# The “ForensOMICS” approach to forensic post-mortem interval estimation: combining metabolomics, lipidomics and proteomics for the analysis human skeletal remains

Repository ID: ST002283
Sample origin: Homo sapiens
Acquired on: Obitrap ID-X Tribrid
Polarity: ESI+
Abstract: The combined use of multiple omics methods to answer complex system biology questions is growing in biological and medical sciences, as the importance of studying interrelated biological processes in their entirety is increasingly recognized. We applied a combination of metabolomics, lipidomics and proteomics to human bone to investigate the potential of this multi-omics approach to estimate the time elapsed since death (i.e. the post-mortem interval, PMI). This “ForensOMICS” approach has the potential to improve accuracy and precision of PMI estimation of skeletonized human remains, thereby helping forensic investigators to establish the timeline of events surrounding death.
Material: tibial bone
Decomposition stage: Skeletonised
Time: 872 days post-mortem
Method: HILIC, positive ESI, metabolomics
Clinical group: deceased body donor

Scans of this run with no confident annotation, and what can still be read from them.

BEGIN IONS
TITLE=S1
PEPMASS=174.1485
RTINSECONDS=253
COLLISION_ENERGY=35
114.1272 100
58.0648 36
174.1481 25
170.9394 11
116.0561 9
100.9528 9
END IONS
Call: Ion C9H20NO2+, likely [M+H]+ of C9H19NO2; structure open. Class: Carboxylic acids and derivatives.
Peak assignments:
- 58.0648 C3H8N+
- 114.1272 C7H16N+ (loss of C2H4O2)
- 174.1481 C9H20NO2+ (precursor)
Possible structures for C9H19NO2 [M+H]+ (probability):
- Imagabalin, CCCC(C)CC(N)CC(=O)O (0.30)
- something else (0.70)

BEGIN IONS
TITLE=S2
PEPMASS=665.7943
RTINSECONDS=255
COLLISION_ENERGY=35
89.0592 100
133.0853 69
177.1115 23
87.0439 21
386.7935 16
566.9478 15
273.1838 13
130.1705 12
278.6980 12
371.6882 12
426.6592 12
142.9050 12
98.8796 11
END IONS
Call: No confident match or formula. The spectrum may be mixed.

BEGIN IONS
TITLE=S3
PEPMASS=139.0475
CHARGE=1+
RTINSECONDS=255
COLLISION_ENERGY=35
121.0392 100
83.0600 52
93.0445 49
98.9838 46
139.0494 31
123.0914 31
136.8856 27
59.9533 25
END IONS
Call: Unknown. The spectrum may be mixed.

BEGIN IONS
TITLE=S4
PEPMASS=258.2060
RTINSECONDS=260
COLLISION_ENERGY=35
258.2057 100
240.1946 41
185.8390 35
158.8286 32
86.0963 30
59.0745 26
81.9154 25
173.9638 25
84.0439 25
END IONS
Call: Tentative composition C14H28NO3+.

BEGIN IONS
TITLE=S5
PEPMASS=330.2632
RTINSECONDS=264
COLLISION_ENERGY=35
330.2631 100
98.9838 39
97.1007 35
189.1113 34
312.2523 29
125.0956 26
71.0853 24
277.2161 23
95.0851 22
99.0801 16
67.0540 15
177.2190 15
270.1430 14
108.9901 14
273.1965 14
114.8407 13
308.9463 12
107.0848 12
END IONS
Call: Ion formula C18H36NO4+; adduct and structure open.
Peak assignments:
- 67.0540 C5H7+
- 71.0853 C5H11+
- 95.0851 C7H11+
- 97.1007 C7H13+
- 99.0801 C6H11O+
- 107.0848 C8H11+
- 125.0956 C8H13O+
- 189.1113 C9H17O4+
- 277.2161 C18H29O2+ (loss of 2 H2O + NH3)
- 312.2523 C18H34NO3+ (loss of H2O)
- 330.2631 C18H36NO4+ (precursor)

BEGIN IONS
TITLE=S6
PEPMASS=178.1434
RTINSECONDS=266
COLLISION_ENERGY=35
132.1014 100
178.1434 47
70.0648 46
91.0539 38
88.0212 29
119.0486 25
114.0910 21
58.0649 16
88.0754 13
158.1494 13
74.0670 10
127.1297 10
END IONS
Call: [M+H]+ of C8H19NO3; best candidate, uncertain: 2-[2-ethoxyethyl(2-hydroxyethyl)amino]ethanol, CCOCCN(CCO)CCO.
Peak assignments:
- 58.0649 C3H8N+
- 70.0648 C4H8N+
- 88.0754 C4H10NO+ (loss of C4H10O2)
- 91.0539 C7H7+ (loss of CH13NO3)
- 114.0910 C6H12NO+ (loss of C2H8O2)
- 132.1014 C6H14NO2+ (loss of C2H6O)
- 178.1434 C8H20NO3+ (precursor)
Possible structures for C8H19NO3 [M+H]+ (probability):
- 2-[2-ethoxyethyl(2-hydroxyethyl)amino]ethanol, CCOCCN(CCO)CCO (0.56)
- something else (0.44)

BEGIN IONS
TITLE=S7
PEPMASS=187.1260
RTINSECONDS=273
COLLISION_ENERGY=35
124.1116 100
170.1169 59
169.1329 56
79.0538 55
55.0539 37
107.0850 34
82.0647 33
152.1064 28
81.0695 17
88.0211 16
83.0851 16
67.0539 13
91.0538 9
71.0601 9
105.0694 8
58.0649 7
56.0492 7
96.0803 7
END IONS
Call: [M+H]+ of C9H18N2S; best candidate, uncertain: 3-cyclohexyl-1,1-dimethylthiourea, CN(C)C(=S)NC1CCCCC1. This scan alone may not settle the call. The spectrum may be mixed.
Peak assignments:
- 55.0539 C4H7+
- 56.0492 C3H6N+
- 58.0649 C3H8N+
- 67.0539 C5H7+
- 71.0601 C3H7N2+
- 79.0538 C6H7+
- 81.0695 C6H9+
- 82.0647 C5H8N+
- 83.0851 C6H11+
- 88.0211 C3H6NS+ (loss of C6H13N)
- 91.0538 C7H7+ (loss of C2H12N2S)
- 96.0803 C6H10N+ (loss of C3H9NS)
- 107.0850 C8H11+ (loss of CH8N2S)
- 124.1116 C8H14N+ (loss of CH5NS)
Possible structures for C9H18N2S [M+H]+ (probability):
- 3-cyclohexyl-1,1-dimethylthiourea, CN(C)C(=S)NC1CCCCC1 (0.69)
- something else (0.31)

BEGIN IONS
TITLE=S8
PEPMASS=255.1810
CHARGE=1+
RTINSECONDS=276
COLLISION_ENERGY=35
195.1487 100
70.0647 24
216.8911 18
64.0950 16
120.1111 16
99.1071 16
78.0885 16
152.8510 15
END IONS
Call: Ion formula C12H23N4O2+; adduct and structure open. This scan alone may not settle the call.
Peak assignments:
- 70.0647 C4H8N+
- 195.1487 C11H19N2O+ (loss of CH4N2O)
